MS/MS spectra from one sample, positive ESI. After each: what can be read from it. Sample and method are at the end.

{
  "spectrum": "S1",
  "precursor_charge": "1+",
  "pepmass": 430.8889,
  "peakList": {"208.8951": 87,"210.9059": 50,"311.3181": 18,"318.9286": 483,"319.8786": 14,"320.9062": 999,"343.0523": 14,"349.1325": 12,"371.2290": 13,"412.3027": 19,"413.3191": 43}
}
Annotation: Reads as inorganic or metal-containing ion. This scan alone may not settle the call. Retention 80.5 min.

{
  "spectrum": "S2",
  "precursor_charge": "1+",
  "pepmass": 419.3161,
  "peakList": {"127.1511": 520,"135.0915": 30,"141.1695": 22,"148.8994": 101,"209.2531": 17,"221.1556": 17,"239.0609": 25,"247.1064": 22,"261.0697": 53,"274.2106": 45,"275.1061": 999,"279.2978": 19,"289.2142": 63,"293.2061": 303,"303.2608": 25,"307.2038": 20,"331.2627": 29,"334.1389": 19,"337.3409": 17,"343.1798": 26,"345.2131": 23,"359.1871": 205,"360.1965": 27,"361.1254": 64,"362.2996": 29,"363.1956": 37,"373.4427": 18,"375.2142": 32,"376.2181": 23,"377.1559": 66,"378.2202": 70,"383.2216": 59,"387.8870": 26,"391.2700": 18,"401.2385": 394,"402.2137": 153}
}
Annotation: Ion formula probably C26H43O4+. This scan alone may not settle the call. Some main peaks are unassigned, so the spectrum may be mixed. Retention 80.5 min.

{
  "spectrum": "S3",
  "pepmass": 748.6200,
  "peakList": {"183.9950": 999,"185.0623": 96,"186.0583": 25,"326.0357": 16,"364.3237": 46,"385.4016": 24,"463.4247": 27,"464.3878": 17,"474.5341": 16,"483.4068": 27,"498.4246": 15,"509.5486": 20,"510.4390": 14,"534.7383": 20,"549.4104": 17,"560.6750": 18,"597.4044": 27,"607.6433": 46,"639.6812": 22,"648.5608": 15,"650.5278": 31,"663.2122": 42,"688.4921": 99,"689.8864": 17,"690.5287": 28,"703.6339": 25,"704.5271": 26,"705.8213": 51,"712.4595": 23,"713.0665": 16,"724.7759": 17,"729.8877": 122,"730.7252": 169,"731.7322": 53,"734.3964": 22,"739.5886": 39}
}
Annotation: Ion formula probably C42H87NO7P+. Retention 80.6 min.

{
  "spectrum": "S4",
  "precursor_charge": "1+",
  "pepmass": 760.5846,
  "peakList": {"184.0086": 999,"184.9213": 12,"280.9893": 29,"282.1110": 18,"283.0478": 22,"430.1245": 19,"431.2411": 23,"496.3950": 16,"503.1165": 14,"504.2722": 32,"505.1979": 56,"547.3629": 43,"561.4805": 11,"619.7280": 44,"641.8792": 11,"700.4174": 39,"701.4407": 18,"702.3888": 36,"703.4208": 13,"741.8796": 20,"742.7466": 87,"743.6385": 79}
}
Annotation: Ion formula probably C42H83NO8P+. Retention 80.6 min.

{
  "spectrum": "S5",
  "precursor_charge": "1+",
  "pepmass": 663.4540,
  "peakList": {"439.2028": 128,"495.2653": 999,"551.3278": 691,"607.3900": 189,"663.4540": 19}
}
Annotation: [M+H]+ of C42H63O4P, probably Tris(2,4-di-tert-butylphenyl)phosphate, CC(C)(C)c1ccc(OP(=O)(Oc2ccc(C(C)(C)C)cc2C(C)(C)C)Oc2ccc(C(C)(C)C)cc2C(C)(C)C)c(C(C)(C)C)c1. Class: Organic phosphoric acids and derivatives. Retention 80.9 min.
Peaks:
  439.2028 C26H32O4P+
  495.2653 C30H40O4P+
  551.3278 C34H48O4P+
  607.3900 C38H56O4P+ loss of C4H8
  663.4540 C42H64O4P+ (precursor)
Ranked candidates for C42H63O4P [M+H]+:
  0.80 Tris(2,4-di-tert-butylphenyl)phosphate, CC(C)(C)c1ccc(OP(=O)(Oc2ccc(C(C)(C)C)cc2C(C)(C)C)Oc2ccc(C(C)(C)C)cc2C(C)(C)C)c(C(C)(C)C)c1
  0.04 tris(3,5-ditert-butylphenyl) phosphate, CC(C)(C)c1cc(OP(=O)(Oc2cc(C(C)(C)C)cc(C(C)(C)C)c2)Oc2cc(C(C)(C)C)cc(C(C)(C)C)c2)cc(C(C)(C)C)c1
  0.16 other

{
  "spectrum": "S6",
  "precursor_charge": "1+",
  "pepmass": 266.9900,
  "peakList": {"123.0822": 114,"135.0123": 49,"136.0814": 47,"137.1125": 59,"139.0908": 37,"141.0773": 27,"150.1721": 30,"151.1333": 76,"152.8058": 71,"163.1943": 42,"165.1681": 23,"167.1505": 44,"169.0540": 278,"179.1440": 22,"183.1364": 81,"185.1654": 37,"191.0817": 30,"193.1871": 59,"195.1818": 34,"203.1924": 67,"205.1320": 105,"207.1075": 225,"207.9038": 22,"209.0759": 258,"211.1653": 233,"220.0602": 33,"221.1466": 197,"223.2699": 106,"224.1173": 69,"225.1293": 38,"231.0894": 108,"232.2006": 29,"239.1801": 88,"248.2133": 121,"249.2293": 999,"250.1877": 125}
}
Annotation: Reads as inorganic or metal-containing ion. This scan alone may not settle the call. Retention 80.9 min.

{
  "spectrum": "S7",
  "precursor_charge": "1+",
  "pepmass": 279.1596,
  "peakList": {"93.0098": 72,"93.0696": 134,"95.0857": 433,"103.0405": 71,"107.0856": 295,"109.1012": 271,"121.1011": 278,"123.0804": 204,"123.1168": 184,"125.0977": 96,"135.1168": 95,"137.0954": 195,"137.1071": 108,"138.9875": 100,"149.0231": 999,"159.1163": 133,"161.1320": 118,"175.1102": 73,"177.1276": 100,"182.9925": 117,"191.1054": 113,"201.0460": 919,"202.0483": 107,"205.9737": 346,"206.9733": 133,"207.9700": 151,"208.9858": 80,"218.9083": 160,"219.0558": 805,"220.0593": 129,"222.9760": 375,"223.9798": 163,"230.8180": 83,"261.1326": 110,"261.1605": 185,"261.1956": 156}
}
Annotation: C16H23O4+; most likely C16H22O4 as [M+H]+. No structure assigned. Retention 80.9 min.

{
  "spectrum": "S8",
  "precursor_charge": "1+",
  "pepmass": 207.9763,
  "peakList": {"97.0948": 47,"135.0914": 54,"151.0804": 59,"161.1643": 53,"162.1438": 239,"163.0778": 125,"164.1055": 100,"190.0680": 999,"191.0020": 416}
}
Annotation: No formula scored well. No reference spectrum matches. Retention 81.0 min.

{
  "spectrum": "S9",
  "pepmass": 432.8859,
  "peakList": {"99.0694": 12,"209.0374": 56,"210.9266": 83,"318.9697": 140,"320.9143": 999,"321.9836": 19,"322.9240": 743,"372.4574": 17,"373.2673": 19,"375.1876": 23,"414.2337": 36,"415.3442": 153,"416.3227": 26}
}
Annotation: Reads as inorganic or metal-containing ion. Retention 81.0 min.

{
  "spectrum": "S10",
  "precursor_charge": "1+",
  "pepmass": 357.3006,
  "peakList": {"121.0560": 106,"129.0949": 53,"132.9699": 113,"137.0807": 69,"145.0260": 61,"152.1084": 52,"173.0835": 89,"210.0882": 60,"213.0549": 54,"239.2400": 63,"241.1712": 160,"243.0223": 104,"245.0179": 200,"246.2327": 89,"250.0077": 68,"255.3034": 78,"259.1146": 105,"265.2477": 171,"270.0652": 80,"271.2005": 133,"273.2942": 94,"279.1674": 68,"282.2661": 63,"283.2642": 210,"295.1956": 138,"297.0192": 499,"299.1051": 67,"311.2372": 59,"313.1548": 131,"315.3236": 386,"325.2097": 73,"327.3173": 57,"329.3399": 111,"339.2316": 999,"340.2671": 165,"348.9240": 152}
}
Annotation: Ion formula probably C21H41O4+. This scan alone may not settle the call. Retention 81.1 min.

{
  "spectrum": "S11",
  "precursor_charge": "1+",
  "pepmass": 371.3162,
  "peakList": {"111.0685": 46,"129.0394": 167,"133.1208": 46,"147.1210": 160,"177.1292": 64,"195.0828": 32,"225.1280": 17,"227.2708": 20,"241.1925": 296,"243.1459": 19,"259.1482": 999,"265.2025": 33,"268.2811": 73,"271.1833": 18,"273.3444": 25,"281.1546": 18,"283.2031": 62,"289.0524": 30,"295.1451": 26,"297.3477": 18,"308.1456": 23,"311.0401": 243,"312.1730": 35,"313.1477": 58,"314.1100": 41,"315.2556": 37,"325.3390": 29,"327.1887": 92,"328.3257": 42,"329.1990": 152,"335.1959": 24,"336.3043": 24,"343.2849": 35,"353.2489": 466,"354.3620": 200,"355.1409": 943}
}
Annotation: The ion is C22H43O4+. This scan alone may not settle the call. Some main peaks are unassigned, so the spectrum may be mixed. Retention 81.1 min.

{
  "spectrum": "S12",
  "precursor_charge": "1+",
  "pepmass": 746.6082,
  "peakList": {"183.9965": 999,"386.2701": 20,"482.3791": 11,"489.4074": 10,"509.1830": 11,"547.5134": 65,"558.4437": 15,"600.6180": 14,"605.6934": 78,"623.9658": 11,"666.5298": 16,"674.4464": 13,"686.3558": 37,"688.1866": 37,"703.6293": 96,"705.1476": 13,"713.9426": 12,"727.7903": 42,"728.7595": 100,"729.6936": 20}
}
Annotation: Ion formula probably C42H85NO7P+. This scan alone may not settle the call. Retention 81.2 min.

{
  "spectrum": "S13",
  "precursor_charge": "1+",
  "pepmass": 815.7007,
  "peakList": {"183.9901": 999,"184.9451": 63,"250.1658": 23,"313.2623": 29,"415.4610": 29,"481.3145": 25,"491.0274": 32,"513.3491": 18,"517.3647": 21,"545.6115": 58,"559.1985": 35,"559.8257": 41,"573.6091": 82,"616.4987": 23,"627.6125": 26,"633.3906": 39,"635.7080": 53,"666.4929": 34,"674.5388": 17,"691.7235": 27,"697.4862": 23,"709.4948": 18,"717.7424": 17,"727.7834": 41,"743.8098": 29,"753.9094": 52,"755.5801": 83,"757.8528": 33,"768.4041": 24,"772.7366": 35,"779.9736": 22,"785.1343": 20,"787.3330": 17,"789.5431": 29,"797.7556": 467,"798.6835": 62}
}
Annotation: Ion formula probably C47H96N2O6P+. This scan alone may not settle the call. Retention 81.2 min.

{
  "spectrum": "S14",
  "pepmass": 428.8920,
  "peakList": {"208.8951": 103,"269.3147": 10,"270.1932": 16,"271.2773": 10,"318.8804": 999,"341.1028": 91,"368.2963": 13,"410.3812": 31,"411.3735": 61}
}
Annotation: The ion is C9H16Cl6O4P+. This scan alone may not settle the call. Retention 81.2 min.

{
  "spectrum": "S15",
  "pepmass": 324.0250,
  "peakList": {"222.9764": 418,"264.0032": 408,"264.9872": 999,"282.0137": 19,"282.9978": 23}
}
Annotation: Precursor loses C2H4O2 to 264.0032. Ranked ion formulas (unconfirmed): C8H16KNO8P+ (100% of fragment height). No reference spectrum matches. Retention 81.3 min.

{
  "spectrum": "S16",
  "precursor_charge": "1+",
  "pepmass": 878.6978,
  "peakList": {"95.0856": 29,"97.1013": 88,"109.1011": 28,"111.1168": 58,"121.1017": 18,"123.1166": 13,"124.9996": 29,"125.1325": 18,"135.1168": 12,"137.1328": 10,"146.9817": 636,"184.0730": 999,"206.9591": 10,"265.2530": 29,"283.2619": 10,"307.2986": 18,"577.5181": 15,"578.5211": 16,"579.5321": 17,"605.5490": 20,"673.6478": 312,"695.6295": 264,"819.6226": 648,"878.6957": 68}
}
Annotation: Precursor loses C3H9N to 819.6226. By mass alone: 111.1168 C8H15+, 97.1013 C7H13+. No formula scored well. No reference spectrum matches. Retention 81.3 min.

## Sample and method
Sample origin: Homo sapiens
Mass spectrometer: LTQ Orbitrap Velos
Preparation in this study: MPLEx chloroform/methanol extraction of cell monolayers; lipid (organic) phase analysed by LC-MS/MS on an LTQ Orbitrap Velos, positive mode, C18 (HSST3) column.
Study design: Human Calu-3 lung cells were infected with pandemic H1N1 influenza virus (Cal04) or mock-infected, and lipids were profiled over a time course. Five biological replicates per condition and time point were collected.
Material: cultured lung cells, lipid extract
Treatment: mock infection
Extract: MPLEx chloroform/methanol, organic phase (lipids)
Strain: Calu-3
Time: 12 h
Method: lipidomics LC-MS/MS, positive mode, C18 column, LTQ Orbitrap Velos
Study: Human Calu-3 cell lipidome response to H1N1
